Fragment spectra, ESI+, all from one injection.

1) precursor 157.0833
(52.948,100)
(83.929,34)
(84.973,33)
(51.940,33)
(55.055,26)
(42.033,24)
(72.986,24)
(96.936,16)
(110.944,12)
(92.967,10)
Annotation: Likely inorganic or metal-containing ion. A better scan would help confirm this.

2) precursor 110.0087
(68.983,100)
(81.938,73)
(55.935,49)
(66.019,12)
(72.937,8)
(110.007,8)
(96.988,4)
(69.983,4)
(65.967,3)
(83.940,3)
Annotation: Likely inorganic or metal-containing ion.

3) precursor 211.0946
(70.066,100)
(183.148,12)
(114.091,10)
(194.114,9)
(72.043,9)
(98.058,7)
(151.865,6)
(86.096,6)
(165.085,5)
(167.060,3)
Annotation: By mass alone: 72.043 C3H6NO+, 70.066 C4H8N+.

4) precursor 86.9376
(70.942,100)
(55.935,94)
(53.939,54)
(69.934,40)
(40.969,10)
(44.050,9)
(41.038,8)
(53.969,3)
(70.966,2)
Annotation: Unassigned.

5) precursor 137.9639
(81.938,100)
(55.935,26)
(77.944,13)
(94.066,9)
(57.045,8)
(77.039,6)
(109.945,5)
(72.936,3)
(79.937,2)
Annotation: Likely inorganic or metal-containing ion.

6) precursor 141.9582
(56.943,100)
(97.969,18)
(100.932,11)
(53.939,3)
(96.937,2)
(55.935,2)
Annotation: Likely inorganic or metal-containing ion.

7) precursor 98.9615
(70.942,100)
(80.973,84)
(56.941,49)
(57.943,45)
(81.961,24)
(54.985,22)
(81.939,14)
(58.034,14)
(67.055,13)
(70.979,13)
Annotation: Likely inorganic or metal-containing ion.

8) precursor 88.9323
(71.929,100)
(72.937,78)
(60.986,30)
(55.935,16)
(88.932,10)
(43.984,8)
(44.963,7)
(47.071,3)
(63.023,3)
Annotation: Likely inorganic or metal-containing ion.

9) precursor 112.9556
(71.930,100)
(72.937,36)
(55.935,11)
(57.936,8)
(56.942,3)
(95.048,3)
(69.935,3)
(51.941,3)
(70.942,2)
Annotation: Likely inorganic or metal-containing ion.

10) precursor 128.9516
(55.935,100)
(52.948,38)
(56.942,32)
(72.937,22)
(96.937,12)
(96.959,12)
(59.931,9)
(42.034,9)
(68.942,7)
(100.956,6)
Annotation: Likely inorganic or metal-containing ion.

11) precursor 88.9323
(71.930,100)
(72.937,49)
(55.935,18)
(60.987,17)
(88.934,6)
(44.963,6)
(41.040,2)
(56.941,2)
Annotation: Likely inorganic or metal-containing ion.

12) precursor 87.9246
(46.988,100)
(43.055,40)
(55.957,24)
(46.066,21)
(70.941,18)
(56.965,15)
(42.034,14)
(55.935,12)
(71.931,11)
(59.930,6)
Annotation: Likely inorganic or metal-containing ion.

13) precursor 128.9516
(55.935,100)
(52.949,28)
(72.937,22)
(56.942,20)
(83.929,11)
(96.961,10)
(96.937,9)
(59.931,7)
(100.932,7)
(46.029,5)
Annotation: Likely inorganic or metal-containing ion.

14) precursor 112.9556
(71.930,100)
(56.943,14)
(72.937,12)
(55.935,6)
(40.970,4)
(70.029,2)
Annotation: Likely inorganic or metal-containing ion.

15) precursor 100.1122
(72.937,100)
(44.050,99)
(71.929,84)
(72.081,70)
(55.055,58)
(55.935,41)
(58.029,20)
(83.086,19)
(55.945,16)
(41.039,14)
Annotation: Ion C6H14N+, likely [M+H]+ of C6H13N; structure open.

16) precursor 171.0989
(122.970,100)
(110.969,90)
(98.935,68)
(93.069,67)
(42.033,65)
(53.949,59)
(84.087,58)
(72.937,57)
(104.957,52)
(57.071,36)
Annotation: Unknown.

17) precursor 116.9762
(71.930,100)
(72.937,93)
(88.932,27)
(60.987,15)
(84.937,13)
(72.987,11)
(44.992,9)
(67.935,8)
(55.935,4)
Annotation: Likely inorganic or metal-containing ion.

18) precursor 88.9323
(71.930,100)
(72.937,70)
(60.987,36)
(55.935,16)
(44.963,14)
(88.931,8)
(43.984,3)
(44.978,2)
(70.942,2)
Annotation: Likely inorganic or metal-containing ion.

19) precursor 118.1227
(59.073,100)
(58.066,94) C3H8N+ (loss of C3H8O)
(44.050,50) C2H6N+ (loss of C4H10O)
(72.081,44) C4H10N+ (loss of C2H6O)
(100.112,22) C6H14N+ (loss of H2O)
(118.123,19) C6H16NO+ precursor
(45.034,18) C2H5O+ (loss of C4H11N)
(74.096,18) C4H12N+ (loss of C2H4O)
(72.937,8)
(71.930,6)
Annotation: [M+H]+ of C6H15NO, probably N,N-Diethylethanolamine, CCN(CC)CCO. Class: Organonitrogen compounds.
Candidates for C6H15NO [M+H]+, with the chance of each: N,N-Diethylethanolamine, CCN(CC)CCO, p=0.80; something else, p=0.20

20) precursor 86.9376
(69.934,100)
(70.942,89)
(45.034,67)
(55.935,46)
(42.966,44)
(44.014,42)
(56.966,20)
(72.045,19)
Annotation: No annotation.

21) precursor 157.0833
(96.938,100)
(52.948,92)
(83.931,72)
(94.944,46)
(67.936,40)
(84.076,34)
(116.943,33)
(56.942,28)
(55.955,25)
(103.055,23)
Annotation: Likely inorganic or metal-containing ion. A better scan would help confirm this.

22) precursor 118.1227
(59.073,100)
(58.066,64) C3H8N+ (loss of C3H8O)
(44.050,58) C2H6N+ (loss of C4H10O)
(72.081,51) C4H10N+ (loss of C2H6O)
(100.112,26) C6H14N+ (loss of H2O)
(45.034,20) C2H5O+ (loss of C4H11N)
(118.122,16) C6H16NO+ precursor
(74.096,10) C4H12N+ (loss of C2H4O)
(72.936,9)
(46.065,4) C2H8N+ (loss of C4H8O)
Annotation: [M+H]+ of C6H15NO, probably N,N-Diethylethanolamine, CCN(CC)CCO. Class: Organonitrogen compounds.
Candidates for C6H15NO [M+H]+, with the chance of each: N,N-Diethylethanolamine, CCN(CC)CCO, p=0.80; something else, p=0.20

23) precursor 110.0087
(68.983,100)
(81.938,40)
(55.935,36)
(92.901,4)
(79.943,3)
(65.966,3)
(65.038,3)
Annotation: Likely inorganic or metal-containing ion.

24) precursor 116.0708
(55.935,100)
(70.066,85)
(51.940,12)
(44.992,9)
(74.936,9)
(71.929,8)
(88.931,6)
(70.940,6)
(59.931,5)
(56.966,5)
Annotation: Composition C5H10NO2+; not identified further. Much of the strong signal is not assigned to this ion.

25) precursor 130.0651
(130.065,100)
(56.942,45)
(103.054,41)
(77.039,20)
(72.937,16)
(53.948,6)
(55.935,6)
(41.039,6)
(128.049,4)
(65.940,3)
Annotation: Composition C9H8N+; not identified further.

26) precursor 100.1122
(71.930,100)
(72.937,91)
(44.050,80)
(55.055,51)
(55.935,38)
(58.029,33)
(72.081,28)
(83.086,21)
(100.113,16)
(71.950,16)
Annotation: Ion C6H14N+, likely [M+H]+ of C6H13N; structure open. Much of the strong signal is not assigned to this ion.

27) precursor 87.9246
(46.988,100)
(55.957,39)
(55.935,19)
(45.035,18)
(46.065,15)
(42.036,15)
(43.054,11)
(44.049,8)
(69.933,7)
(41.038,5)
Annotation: Likely inorganic or metal-containing ion.

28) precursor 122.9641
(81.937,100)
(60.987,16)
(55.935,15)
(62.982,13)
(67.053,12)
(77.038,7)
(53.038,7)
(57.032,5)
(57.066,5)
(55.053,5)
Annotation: Likely inorganic or metal-containing ion.

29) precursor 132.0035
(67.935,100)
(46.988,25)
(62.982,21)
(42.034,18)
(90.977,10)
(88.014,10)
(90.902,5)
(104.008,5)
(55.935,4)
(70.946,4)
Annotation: Likely inorganic or metal-containing ion.

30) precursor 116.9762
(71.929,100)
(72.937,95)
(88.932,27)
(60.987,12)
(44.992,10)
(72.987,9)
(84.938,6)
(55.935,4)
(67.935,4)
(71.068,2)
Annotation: Likely inorganic or metal-containing ion.

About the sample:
Organism: Homo sapiens
Instrument: 6545 Q-TOF LC/MS
Project: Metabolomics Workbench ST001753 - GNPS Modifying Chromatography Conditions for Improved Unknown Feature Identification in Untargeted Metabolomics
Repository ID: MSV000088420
